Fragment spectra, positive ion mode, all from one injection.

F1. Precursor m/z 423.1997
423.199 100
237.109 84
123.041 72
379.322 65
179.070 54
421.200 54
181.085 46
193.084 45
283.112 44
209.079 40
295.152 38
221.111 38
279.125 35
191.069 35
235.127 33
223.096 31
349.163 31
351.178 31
Tentative composition C20H32NaO8+. Estimated probability 0.78. Retention time: 9.7 min.
Candidates for C20H32O8 [M+Na]+, with the chance of each: CC(C)CC1OC(=O)C(C)OC(=O)C(CC(C)C)OC(=O)C(C(C)C)OC1=O (in silico) 0.06; CC(C)CC1OC(=O)C(C)OC(=O)C(C(C)C)OC(=O)C(CC(C)C)OC1=O (in silico) 0.04; none of these 0.90
Assigned peaks: 123.041 C5H8NaO2+; 179.070 C10H11O3+; 191.069 C11H11O3+; 193.084 C9H14NaO3+; 209.079 C9H14NaO4+; 223.096 C12H15O4+; 237.109 C11H18NaO4+; 295.152 C14H24NaO5+; 351.178 C17H28NaO6+; 423.199 C20H32NaO8+ precursor

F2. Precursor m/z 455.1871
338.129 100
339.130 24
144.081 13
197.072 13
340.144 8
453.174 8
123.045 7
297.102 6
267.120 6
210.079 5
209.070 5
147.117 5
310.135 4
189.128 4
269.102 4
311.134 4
Low-mass fragments fit 144.081 C10H10N+, 123.045 C7H7O2+. Retention time: 6.7 min.

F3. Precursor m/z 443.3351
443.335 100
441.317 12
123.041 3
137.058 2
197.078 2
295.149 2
Tentative composition C23H48NaO6+. Retention time: 9.1 min.

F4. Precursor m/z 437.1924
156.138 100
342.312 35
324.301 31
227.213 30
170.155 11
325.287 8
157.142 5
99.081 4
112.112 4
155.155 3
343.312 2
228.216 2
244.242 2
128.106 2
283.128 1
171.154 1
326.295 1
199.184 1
Tentative composition C24H30NaO6+. Another ion of the same compound would help confirm this. Some main peaks are unassigned, so the spectrum may be mixed. Retention time: 6.4 min.

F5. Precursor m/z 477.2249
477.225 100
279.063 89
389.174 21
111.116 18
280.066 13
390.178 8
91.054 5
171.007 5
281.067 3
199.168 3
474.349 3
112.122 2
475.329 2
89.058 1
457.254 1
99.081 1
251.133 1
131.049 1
Tentatively CC(C)C(=O)OCC(C)(C)C(OC(=O)c1ccccc1C(=O)OCc1ccccc1)C(C)C or a related isomer (C27H34O6, [M+Na]+). Estimated probability 0.56. Retention time: 8.5 min.
Candidates for C27H34O6 [M+Na]+, with the chance of each: CC(C)C(=O)OCC(C)(C)C(OC(=O)c1ccccc1C(=O)OCc1ccccc1)C(C)C 0.56; CCCC(=O)OCC(C)(C)C(OC(=O)c1ccccc1C(=O)OCc1ccccc1)C(C)C 0.08; CC(C)C(=O)OC(C(C)C)C(C)(C)COC(=O)c1ccccc1C(=O)OCc1ccccc1 (in silico) 0.03; none of these 0.33
Assigned peaks: 91.054 C7H7+; 111.116 C8H15+; 279.063 C15H12NaO4+; 389.174 C25H25O4+; 477.225 C27H34NaO6+ precursor

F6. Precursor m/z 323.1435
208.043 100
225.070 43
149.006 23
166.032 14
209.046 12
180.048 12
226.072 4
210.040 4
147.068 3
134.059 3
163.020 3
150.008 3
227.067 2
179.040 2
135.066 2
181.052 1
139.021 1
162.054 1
Formula candidates: C16H23N2O3S+, score 0.19. Retention time: 5.0 min.

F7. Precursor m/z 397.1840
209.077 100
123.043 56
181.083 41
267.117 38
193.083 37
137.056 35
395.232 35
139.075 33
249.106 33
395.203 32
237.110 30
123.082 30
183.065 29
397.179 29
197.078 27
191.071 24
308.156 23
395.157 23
The ion is C18H30NaO8+. This scan alone may not settle the call. Retention time: 10.0 min.

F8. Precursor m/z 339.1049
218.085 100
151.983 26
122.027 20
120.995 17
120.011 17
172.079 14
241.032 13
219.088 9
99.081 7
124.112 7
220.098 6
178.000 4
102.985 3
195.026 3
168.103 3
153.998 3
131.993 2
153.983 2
[M+H]+ of C12H22N2O5S2; best candidate, uncertain: CCCCCC(=O)NC(CSSCC(N)C(=O)O)C(=O)O. Estimated probability 0.60. Retention time: 3.1 min.
Candidates for C12H22N2O5S2 [M+H]+, with the chance of each: CCCCCC(=O)NC(CSSCC(N)C(=O)O)C(=O)O 0.60; none of these 0.40
Assigned peaks: 99.081 C6H11O+; 120.011 C3H6NO2S+; 120.995 C3H5O3S+; 122.027 C3H8NO2S+; 124.112 C8H14N+; 151.983 C3H6NO2S2+; 172.079 C8H14NOS+; 218.085 C9H16NO3S+; 241.032 C6H13N2O4S2+

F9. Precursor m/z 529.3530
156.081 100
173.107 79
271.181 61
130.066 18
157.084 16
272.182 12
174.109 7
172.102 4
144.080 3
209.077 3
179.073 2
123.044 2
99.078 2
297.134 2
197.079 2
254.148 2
Low-mass fragments fit 173.107 C11H13N2+, 156.081 C11H10N+, 130.066 C9H8N+. Retention time: 7.4 min.

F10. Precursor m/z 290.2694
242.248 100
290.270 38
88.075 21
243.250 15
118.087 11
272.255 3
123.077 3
Tentative composition C16H36NO3+. Estimated probability 0.50. Retention time: 5.6 min.
Candidates for C16H36NO3 [M]+, with the chance of each: dodecyl-hydroxy-bis(2-hydroxyethyl)azanium, CCCCCCCCCCCC[N+](O)(CCO)CCO 0.43; none of these 0.57
Assigned peaks: 88.075 C4H10NO+; 118.087 C5H12NO2+; 242.248 C15H32NO+; 290.270 C16H36NO3+ precursor

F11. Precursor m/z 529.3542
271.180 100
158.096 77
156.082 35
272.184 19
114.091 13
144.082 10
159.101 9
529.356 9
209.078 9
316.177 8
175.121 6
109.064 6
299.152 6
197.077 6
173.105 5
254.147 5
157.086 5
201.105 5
Low-mass fragments fit 158.096 C11H12N+, 114.091 C6H12NO+. Retention time: 6.9 min.

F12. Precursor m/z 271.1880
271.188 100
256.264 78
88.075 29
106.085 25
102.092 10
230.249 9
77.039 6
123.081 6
No annotation. Retention time: 5.6 min.

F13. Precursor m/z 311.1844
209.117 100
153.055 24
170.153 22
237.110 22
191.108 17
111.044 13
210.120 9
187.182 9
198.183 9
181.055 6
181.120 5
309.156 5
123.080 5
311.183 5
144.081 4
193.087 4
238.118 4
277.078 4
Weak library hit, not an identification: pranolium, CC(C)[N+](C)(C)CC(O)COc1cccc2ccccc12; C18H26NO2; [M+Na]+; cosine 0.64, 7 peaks. Low-mass fragments fit 111.044 C6H7O2+. Retention time: 6.1 min.

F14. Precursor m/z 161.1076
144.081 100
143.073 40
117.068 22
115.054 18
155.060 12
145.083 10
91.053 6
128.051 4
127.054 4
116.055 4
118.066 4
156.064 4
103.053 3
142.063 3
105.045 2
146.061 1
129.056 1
[M+H]+ of C10H12N2, probably Tryptamine, NCCc1c[nH]c2ccccc12. Estimated probability 0.83. Retention time: 2.2 min.
Candidates for C10H12N2 [M+H]+, with the chance of each: Tryptamine, NCCc1c[nH]c2ccccc12 0.83; none of these 0.17
Assigned peaks: 91.053 C7H7+; 115.054 C9H7+; 143.073 C10H9N+•; 144.081 C10H10N+

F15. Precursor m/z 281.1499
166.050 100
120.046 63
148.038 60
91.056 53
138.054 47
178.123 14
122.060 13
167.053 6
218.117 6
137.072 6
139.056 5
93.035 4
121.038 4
Tentative composition C14H21N2O4+. Retention time: 3.6 min.

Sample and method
Acquired on: maXis
Preparation in this study: Fatty acids chemically coupled to amines; crude mixtures analysed by LC-MS/MS on a Bruker maXis Q-ToF in positive mode, Kinetex polar C18 column, water/acetonitrile with 0.1% formic acid gradient.
Method: LC-MS/MS positive mode, maXis Q-ToF
Run type: standard
Material: synthetic N-acyl amide mixture from C6:0 fatty acid
Project: Synthetic mixtures of acyl amides
Keywords: acyl amides, lipid
